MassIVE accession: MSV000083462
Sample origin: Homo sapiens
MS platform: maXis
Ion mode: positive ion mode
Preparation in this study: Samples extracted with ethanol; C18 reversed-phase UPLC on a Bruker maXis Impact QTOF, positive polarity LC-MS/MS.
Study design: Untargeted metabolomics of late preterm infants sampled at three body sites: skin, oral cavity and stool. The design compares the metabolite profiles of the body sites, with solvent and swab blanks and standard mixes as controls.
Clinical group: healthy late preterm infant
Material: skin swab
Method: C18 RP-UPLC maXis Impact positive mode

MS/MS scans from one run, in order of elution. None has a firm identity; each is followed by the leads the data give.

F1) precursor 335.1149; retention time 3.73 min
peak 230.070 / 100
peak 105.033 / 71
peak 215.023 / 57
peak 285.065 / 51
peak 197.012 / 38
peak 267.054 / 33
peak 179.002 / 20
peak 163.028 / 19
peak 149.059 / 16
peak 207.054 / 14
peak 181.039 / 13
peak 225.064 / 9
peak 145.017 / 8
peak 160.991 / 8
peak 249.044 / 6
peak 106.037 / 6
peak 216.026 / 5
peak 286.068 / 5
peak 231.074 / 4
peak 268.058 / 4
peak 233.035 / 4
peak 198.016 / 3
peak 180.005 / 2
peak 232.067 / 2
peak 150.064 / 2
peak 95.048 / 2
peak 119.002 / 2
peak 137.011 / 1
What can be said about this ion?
Reads as metal adduct ion.

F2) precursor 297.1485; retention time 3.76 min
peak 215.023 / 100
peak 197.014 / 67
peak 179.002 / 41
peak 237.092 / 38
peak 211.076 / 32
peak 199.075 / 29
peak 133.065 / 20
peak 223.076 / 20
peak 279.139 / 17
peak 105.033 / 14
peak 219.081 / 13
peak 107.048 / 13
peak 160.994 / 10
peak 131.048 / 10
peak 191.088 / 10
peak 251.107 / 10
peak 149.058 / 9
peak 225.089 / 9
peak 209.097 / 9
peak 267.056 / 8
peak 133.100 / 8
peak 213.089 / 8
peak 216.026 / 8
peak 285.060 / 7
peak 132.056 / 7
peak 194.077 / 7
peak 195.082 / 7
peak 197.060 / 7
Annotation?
C19H21O3+; most likely C19H20O3 as [M+H]+. No structure assigned.
Annotated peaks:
105.033 = C7H5O+
107.048 = C7H7O+
131.048 = C9H7O+
133.065 = C9H9O+
133.100 = C10H13+
149.058 = C9H9O2+
191.088 = C15H11+
195.082 = C14H11O+
197.060 = C13H9O2+
199.075 = C13H11O2+ (C6H10O lost)
209.097 = C15H13O+ (C4H8O2 lost)
211.076 = C14H11O2+ (C5H10O lost)
213.089 = C14H13O2+ (C5H8O lost)
219.081 = C16H11O+ (C3H10O2 lost)
223.076 = C15H11O2+ (C4H10O lost)
225.089 = C15H13O2+ (C4H8O lost)
237.092 = C16H13O2+ (C3H8O lost)
251.107 = C17H15O2+ (C2H6O lost)
279.139 = C19H19O2+ (H2O lost)
Possible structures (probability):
0.09 acerogenin E, O=C1CCCCc2ccc(O)c(c2)-c2cc(ccc2O)CC1 as [M+H]+
0.04 Oc1ccc2cc1-c1cc(ccc1O)CCC(O)CC(O)CC2 as [M+H-H2O]+
0.87 something else

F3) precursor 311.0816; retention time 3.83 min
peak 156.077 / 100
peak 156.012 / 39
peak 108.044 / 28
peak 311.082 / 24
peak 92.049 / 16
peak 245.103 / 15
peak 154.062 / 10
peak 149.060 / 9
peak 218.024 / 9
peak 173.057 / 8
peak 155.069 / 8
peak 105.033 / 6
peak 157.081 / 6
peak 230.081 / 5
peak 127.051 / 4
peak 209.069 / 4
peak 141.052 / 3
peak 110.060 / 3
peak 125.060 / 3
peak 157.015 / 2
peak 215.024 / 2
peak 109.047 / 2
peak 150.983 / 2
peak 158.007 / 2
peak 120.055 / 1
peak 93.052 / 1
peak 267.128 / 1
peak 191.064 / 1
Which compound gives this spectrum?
Likely Sulfadimethoxine, COc1cc(NS(=O)(=O)c2ccc(N)cc2)nc(OC)n1 (C12H14N4O4S, [M+H]+). Likely class: Benzene and substituted derivatives.
Annotated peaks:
92.049 = C6H6N+ (piece *c1ccc(N)cc1)
105.033 = C7H5O+
108.044 = C6H6NO+
127.051 = C5H7N2O2+
149.060 = C9H9O2+
154.062 = C6H8N3O2+ (piece *Nc1cc(OC)nc(OC)n1)
156.012 = C6H6NO2S+ (piece *S(=O)(=O)c1ccc(N)cc1)
156.077 = C6H10N3O2+ (piece *Nc1cc(OC)nc(OC)n1)
173.057 = C6H9N2O4+
218.024 = C6H8N3O4S+ (piece *S(=O)(=O)Nc1cc(OC)nc(OC)n1)
245.103 = C12H13N4O2+ (H2O2S lost)
311.082 = C12H15N4O4S+ precursor
Possible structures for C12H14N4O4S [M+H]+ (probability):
0.78 Sulfadimethoxine, COc1cc(NS(=O)(=O)c2ccc(N)cc2)nc(OC)n1
0.09 sulphamoprine, COc1cc(OC)nc(NS(=O)(=O)c2ccc(N)cc2)n1
0.05 Sulfadoxine, COc1ncnc(NS(=O)(=O)c2ccc(N)cc2)c1OC
0.08 something else

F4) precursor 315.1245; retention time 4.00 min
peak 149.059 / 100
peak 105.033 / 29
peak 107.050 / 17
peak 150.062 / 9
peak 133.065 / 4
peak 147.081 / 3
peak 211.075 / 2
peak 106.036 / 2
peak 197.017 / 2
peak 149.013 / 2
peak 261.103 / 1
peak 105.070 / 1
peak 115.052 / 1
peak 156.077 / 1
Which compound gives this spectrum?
Tentatively Diethylene glycol dibenzoate, O=C(OCCOCCOC(=O)c1ccccc1)c1ccccc1 (C18H18O5, [M+H]+).
Annotated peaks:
105.033 = C7H5O+
107.050 = C7H7O+
149.059 = C9H9O2+
Possible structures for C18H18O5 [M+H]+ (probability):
0.55 Diethylene glycol dibenzoate, O=C(OCCOCCOC(=O)c1ccccc1)c1ccccc1
0.45 something else

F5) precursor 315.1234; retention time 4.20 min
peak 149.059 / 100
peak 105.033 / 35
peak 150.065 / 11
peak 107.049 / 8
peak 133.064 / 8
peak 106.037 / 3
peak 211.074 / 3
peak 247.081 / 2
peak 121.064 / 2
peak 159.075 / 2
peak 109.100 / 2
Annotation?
Tentatively Diethylene glycol dibenzoate, O=C(OCCOCCOC(=O)c1ccccc1)c1ccccc1 (C18H18O5, [M+H]+).
Annotated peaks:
105.033 = C7H5O+
107.049 = C7H7O+
133.064 = C9H9O+
149.059 = C9H9O2+
Possible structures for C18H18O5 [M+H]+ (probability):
0.56 Diethylene glycol dibenzoate, O=C(OCCOCCOC(=O)c1ccccc1)c1ccccc1
0.44 something else

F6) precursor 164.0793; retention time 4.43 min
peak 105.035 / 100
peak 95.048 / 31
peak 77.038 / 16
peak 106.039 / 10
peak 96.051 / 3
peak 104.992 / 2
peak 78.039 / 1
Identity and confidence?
Composition C10H11O2+; not identified further. The selected precursor is its M+1 isotope peak.

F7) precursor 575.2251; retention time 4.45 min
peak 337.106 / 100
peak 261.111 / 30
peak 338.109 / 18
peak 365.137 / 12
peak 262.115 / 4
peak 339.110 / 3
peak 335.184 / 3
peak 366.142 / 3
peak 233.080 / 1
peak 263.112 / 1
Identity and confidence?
Tentative composition C31H36NaO9+.

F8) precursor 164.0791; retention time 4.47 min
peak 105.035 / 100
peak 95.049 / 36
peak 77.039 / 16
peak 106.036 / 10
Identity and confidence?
Composition C10H11O2+; not identified further. The selected precursor is its M+1 isotope peak.

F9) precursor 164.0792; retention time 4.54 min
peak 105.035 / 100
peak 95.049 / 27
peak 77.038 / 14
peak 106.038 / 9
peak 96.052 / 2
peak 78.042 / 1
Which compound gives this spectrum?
Composition C10H11O2+; not identified further. The selected precursor is its M+1 isotope peak.

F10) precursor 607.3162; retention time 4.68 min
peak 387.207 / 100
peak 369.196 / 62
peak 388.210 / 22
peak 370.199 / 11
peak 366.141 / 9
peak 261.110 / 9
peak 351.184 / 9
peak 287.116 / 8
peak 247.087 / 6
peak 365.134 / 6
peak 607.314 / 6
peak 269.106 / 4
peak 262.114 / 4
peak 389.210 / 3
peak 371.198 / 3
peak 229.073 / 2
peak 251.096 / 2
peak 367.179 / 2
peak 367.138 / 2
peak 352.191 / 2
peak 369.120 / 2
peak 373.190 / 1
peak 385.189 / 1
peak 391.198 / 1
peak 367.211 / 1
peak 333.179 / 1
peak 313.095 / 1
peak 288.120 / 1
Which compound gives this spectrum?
C33H43N4O7+; most likely C33H42N4O7 as [M+H]+. No structure assigned. This scan alone may not settle the call.
Annotated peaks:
247.087 = C16H11N2O+
365.134 = C17H21N2O7+
607.314 = C33H43N4O7+ precursor

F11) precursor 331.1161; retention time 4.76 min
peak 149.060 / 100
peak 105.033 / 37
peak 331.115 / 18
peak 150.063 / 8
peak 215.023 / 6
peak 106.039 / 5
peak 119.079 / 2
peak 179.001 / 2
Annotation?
C16H20NaO6+; most likely C16H20O6 as [M+Na]+. No structure assigned.
Annotated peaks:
105.033 = C7H5O+
149.060 = C9H9O2+
331.115 = C16H20NaO6+ precursor
Possible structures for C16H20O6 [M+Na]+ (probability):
0.09 2-[2-(2-prop-2-enoyloxyethoxy)ethoxy]ethyl benzoate, C=CC(=O)OCCOCCOCCOC(=O)c1ccccc1
0.08 CCOC(=O)CC1(C2(c3ccccc3)OCCO2)OCCO1
0.83 something else

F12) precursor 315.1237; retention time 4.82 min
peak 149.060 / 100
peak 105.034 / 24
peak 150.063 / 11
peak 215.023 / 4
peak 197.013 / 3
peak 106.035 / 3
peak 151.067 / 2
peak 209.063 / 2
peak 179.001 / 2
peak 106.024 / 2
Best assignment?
Tentatively Diethylene glycol dibenzoate, O=C(OCCOCCOC(=O)c1ccccc1)c1ccccc1 (C18H18O5, [M+H]+).
Annotated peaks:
105.034 = C7H5O+
149.060 = C9H9O2+
Possible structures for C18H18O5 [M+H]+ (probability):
0.56 Diethylene glycol dibenzoate, O=C(OCCOCCOC(=O)c1ccccc1)c1ccccc1
0.44 something else

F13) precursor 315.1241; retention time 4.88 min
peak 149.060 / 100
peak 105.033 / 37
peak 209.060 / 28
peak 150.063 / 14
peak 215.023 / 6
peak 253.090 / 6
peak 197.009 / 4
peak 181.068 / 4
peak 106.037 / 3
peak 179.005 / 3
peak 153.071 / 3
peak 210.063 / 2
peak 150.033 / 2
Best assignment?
Tentatively Diethylene glycol dibenzoate, O=C(OCCOCCOC(=O)c1ccccc1)c1ccccc1 (C18H18O5, [M+H]+). Likely class: Benzene and substituted derivatives.
Annotated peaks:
105.033 = C7H5O+
149.060 = C9H9O2+
209.060 = C14H9O2+
Possible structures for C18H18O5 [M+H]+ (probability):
0.52 Diethylene glycol dibenzoate, O=C(OCCOCCOC(=O)c1ccccc1)c1ccccc1
0.08 O=C(OCCOCCO)c1ccc(C(=O)c2ccccc2)cc1 (in silico)
0.40 something else

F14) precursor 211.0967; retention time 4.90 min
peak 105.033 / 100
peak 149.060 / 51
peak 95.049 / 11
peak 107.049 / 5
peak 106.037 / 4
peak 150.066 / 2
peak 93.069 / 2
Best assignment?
Likely 2-(2-Hydroxyethoxy)ethyl benzoate, O=C(OCCOCCO)c1ccccc1 (C11H14O4, [M+H]+).
Annotated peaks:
95.049 = C6H7O+
105.033 = C7H5O+ benzoyl
107.049 = C7H7O+ (piece *C(=O)c1ccccc1)
149.060 = C9H9O2+ (piece *CCOC(=O)c1ccccc1)
Possible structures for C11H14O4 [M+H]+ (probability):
0.75 2-(2-Hydroxyethoxy)ethyl benzoate, O=C(OCCOCCO)c1ccccc1
0.25 something else

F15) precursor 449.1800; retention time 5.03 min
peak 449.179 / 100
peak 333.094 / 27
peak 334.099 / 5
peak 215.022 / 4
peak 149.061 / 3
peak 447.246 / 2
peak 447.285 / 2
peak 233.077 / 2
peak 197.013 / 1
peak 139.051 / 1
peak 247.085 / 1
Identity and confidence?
Tentative composition C21H30NaO9+. This scan alone may not settle the call.
Annotated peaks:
149.061 = C9H9O2+
233.077 = C11H14NaO4+
333.094 = C15H18NaO7+
449.179 = C21H30NaO9+ precursor

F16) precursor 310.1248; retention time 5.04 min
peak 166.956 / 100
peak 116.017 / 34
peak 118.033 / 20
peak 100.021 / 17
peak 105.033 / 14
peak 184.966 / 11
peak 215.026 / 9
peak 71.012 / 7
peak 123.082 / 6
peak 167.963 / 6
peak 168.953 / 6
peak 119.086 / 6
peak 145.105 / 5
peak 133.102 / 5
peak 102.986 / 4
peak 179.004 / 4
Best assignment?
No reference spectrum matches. No confident formula. Low-mass fragments fit 123.082 C8H11O+, 71.012 C3H3O2+.

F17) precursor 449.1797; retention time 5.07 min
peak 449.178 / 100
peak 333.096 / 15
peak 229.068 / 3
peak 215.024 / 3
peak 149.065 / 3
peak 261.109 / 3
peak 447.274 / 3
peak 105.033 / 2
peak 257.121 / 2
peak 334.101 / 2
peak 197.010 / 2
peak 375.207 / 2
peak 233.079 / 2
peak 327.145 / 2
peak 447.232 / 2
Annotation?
Tentative composition C21H30NaO9+. This scan alone may not settle the call.
Annotated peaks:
197.010 = C8H5O6+
257.121 = C9H21O8+
261.109 = C13H18NaO4+
333.096 = C15H18NaO7+
449.178 = C21H30NaO9+ precursor

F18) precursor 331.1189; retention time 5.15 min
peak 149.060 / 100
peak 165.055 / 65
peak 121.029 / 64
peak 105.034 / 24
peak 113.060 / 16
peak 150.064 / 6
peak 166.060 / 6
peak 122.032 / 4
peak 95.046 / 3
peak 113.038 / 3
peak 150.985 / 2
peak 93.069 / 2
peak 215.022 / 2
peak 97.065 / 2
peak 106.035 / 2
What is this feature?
C18H19O6+; most likely C18H18O6 as [M+H]+. No structure assigned. This scan alone may not settle the call.
Annotated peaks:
105.034 = C7H5O+
113.060 = C6H9O2+
121.029 = C7H5O2+
149.060 = C9H9O2+
165.055 = C9H9O3+
Possible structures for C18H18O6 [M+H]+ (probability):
0.15 O=C(OCCOCCOC(=O)c1ccc(O)cc1)c1ccccc1 (in silico)
0.06 O=C(OCCOCCOC(=O)c1ccccc1O)c1ccccc1 (in silico)
0.79 something else

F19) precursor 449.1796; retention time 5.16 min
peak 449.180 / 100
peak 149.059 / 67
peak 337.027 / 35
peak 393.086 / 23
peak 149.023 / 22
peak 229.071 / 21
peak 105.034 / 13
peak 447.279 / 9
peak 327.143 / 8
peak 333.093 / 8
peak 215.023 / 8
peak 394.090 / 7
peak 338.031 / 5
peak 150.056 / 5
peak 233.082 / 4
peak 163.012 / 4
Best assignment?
Tentative composition C21H30NaO9+. This scan alone may not settle the call.
Annotated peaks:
105.034 = C7H5O+
233.082 = C13H13O4+
333.093 = C15H18NaO7+
449.180 = C21H30NaO9+ precursor
